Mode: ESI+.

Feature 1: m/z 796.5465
Dominant:
796.547 [precursor]
Minor:
613.481, 737.471 [C39H71NaO9P+ (C3H9N lost)], 778.538 [C42H78NNaO8P+ (H2O lost)]
Trace:
184.072, 794.007
-> Tentatively the lipid PC 34:2;O (C42H80NO9P, [M+Na]+). This ion alone may not settle the call. (p = 0.69). Eluted at 4.4 min.

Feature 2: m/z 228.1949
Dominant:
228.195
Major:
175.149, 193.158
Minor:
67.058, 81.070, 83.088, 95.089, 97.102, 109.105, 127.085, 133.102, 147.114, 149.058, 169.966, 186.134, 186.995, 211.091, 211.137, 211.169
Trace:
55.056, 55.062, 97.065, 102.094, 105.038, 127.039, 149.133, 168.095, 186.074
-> The ion is C13H26NO2+. Eluted at 4.4 min.

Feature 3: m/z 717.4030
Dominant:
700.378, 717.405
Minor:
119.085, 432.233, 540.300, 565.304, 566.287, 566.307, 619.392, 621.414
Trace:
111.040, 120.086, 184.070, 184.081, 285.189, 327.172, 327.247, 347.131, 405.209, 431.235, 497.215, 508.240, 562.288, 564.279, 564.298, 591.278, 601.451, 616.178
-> Neutral losses: NH3 to 700.378. Fragments with one fitting formula: 119.085 C9H11+. Eluted at 4.2 min.

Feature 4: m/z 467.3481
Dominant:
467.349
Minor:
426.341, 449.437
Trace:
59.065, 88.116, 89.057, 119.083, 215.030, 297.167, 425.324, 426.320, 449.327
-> Ion formula probably C29H48NaO3+. This ion alone may not settle the call. Eluted at 4.9 min.

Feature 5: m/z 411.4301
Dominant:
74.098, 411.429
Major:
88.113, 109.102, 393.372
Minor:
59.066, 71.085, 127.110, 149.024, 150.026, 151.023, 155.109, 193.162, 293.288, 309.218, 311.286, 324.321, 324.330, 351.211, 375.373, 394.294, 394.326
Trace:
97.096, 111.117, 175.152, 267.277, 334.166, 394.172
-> Ion formula probably C26H55N2O+. Eluted at 4.5 min.

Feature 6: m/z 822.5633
Dominant:
804.552 [C46H79NO8P+ (H2O lost)], 822.562 [precursor]
Minor:
184.072 [C9H12O4+•]
Trace:
639.500, 763.483, 787.503, 819.938
-> Probably PC 38:6;O, C46H80NO9P, as [M+H]+. (p = 0.83). Eluted at 4.5 min.

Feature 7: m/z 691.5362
Dominant:
691.538 [precursor]
Major:
184.074 [C5H15NO4P+]
Trace:
86.096, 124.996, 143.145, 143.158, 413.259, 629.482, 631.840, 673.383, 673.520
-> Ion C37H76N2O7P+, likely [M+H]+ of C37H75N2O7P; structure open. (p = 0.78). Eluted at 5.0 min.

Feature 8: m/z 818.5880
Dominant:
818.588 [precursor]
Minor:
184.073 [C5H15NO4P+], 800.581 [C44H83NO9P+ (H2O lost)]
Trace:
635.472, 758.405, 759.456
-> Ion C44H85NO10P+, likely [M+H]+ of C44H84NO10P; structure open. Likely class: Glycerophospholipids. A better scan would help confirm this. (p = 0.74). Eluted at 4.4 min.

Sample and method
Sample metadata: method: positive mode; run type: pooled QC
Data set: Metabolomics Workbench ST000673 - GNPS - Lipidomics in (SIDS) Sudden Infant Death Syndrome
